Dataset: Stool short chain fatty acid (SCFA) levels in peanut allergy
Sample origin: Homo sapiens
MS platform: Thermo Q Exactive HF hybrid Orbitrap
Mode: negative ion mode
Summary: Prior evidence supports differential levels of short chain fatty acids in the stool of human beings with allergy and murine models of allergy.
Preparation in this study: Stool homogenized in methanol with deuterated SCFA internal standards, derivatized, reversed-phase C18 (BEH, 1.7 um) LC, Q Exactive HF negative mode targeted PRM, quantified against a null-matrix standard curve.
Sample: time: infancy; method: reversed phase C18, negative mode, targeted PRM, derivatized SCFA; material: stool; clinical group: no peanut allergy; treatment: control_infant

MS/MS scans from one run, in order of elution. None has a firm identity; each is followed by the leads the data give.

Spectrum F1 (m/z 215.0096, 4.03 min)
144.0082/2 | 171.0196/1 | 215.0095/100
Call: Ion C10H3N2O4-, likely [M-H]- of C10H4N2O4; structure open. Confidence 0.97.
Possible structures for C10H4N2O4 [M-H]- (probability): pyrrolo[3,4-f]isoindole-1,3,5,7-tetrone, O=c1[nH]c(=O)c2cc3c(=O)[nH]c(=O)c3cc12, p=0.49; pyrrolo[3,4-e]isoindole-1,3,6,8-tetrone, O=c1[nH]c(=O)c2c1ccc1c(=O)[nH]c(=O)c12, p=0.11; 3,5-diiminofuro[3,4-f][2]benzofuran-1,7-dione, N=c1oc(=O)c2cc3c(=O)oc(=N)c3cc12, p=0.04; none of these, p=0.36

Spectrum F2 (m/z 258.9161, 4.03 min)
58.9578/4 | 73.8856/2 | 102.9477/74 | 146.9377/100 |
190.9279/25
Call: Reads as inorganic or metal-containing ion. Confidence 0.80.

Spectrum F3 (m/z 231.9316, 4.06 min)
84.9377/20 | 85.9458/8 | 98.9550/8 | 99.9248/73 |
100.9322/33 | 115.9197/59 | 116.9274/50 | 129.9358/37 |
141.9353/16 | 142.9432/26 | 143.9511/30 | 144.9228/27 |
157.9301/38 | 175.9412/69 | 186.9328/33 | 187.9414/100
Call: Reads as inorganic or metal-containing ion. Confidence 0.80.

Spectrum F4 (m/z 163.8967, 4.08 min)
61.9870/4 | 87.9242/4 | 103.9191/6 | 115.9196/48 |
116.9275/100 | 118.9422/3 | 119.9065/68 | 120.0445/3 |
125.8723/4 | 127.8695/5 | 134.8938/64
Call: Reads as inorganic or metal-containing ion. Confidence 0.80.

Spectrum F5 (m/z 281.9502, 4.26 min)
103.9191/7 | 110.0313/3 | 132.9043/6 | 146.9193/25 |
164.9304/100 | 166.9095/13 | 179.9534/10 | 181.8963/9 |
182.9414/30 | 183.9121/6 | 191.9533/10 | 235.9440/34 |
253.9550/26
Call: Reads as inorganic or metal-containing ion. Confidence 0.80.

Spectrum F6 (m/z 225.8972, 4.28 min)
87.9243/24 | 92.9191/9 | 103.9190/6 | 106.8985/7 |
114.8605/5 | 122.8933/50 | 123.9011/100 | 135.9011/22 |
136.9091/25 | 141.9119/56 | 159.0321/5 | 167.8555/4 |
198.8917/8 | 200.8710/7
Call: Reads as inorganic or metal-containing ion. Confidence 0.80.

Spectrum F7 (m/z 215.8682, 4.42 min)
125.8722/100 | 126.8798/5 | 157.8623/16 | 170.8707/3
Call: Reads as inorganic or metal-containing ion. Confidence 0.80.

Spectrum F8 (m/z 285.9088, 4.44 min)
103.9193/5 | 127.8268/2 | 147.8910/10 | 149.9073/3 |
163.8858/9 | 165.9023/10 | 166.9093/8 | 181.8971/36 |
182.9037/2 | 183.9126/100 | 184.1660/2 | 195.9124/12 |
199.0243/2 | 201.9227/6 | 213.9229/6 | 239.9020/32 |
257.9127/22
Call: Reads as inorganic or metal-containing ion. Confidence 0.80.

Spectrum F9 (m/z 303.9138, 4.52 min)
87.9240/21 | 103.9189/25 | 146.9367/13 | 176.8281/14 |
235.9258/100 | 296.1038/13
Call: Reads as inorganic or metal-containing ion. Confidence 0.80.

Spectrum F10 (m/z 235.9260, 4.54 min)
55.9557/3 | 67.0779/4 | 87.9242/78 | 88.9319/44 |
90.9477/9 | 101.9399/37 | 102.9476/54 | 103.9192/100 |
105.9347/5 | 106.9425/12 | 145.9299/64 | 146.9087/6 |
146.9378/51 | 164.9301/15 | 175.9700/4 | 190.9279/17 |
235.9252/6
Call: Reads as inorganic or metal-containing ion. Confidence 0.80.

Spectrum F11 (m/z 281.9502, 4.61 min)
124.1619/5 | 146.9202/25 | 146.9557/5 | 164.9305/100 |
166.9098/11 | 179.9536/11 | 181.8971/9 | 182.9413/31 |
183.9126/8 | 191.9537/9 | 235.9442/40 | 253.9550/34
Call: Reads as inorganic or metal-containing ion. Confidence 0.80.

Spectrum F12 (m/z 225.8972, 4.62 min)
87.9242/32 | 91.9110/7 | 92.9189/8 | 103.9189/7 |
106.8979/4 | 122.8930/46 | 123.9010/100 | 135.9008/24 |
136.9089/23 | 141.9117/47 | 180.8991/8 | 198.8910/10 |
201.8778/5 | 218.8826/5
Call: Reads as inorganic or metal-containing ion. Confidence 0.80.

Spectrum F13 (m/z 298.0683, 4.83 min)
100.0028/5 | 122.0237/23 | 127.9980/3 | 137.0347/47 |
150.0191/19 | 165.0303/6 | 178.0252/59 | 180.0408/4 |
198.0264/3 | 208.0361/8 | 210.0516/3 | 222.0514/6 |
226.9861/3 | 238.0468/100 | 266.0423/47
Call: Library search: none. No formula scored well. Precursor loses CH4O to 266.0423, C2H4O2 to 238.0468.

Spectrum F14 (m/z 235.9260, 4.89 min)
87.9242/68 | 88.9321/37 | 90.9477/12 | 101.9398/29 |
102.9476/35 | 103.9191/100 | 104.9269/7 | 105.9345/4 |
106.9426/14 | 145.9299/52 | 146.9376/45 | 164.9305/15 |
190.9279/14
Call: Reads as inorganic or metal-containing ion. Confidence 0.80.

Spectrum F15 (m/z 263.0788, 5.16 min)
57.0813/2 | 82.0287/2 | 107.0364/3 <C4H3N4-> | 122.0236/1 |
125.0346/12 <C5H5N2O2-> | 137.0346/69 | 152.0457/3 | 220.0729/2 |
245.0696/1 | 263.0788/100 <C11H11N4O4- (precursor)>
Call: Ion C11H11N4O4-, likely [M-H]- of C11H12N4O4; structure open. Confidence 0.85.
Possible structures for C11H12N4O4 [M-H]- (probability): N'-(4-nitrophenyl)-5-oxopyrrolidine-2-carbohydrazide, O=C1CCC(C(=O)NNc2ccc([N+](=O)[O-])cc2)N1, p=0.38; none of these, p=0.62

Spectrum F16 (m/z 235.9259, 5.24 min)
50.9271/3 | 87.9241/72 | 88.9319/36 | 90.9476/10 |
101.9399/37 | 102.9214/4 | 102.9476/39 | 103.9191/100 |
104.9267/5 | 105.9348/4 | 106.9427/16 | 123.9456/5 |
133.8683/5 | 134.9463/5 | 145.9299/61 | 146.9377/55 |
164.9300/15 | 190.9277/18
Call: Reads as inorganic or metal-containing ion. Confidence 0.80.

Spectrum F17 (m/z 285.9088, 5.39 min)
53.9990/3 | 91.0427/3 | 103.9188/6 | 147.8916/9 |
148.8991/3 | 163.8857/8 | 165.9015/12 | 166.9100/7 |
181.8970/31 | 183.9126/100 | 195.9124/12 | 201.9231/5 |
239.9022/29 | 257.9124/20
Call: Reads as inorganic or metal-containing ion. Confidence 0.80.

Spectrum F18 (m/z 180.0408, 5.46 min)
57.0810/2 | 57.0840/2 | 90.0006/2 | 107.0364/6 |
122.0239/14 <C6H4NO2- loss of CH2N2O> | 137.0347/100 | 150.0184/7 | 152.9697/2 |
178.0248/13 | 180.0407/43 <C7H6N3O3- (precursor)>
Call: Ion C7H6N3O3-, likely [M-H]- of C7H7N3O3; structure open. Confidence 0.77.
Possible structures for C7H7N3O3 [M-H]- (probability): N-(4-nitroanilino)formamide, O=CNNc1ccc([N+](=O)[O-])cc1, p=0.23; 2-hydrazinyl-5-nitrobenzaldehyde, NNc1ccc([N+](=O)[O-])cc1C=O, p=0.05; none of these, p=0.72

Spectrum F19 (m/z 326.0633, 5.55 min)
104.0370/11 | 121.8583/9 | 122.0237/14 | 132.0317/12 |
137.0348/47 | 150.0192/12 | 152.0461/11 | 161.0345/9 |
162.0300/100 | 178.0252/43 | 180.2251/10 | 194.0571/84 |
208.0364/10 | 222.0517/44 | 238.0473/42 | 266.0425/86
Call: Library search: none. No formula scored well. Precursor loses C2H4O2 to 266.0425.
